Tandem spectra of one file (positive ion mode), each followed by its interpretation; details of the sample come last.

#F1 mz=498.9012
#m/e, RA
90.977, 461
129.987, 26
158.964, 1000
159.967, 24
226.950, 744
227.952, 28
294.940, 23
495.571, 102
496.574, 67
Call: Probably not a sample metabolite as such: salt cluster ion, C7H3O10F6Na6+. tR 710 s.

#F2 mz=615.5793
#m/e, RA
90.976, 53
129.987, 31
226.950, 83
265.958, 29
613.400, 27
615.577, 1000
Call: Reads as inorganic or metal-containing ion. tR 708 s.

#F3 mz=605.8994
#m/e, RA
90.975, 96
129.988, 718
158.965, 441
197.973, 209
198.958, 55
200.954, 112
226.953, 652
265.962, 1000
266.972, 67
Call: Reads as inorganic or metal-containing ion. tR 702 s.

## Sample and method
Organism: Mus musculus
Mass spectrometer: impact
Study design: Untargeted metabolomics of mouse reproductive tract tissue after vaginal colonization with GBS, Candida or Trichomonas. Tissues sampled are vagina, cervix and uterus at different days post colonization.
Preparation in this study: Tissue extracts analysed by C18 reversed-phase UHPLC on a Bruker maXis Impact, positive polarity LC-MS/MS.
Sample metadata: method: C18 RP-UHPLC positive maXis Impact; material: cervix
Tags: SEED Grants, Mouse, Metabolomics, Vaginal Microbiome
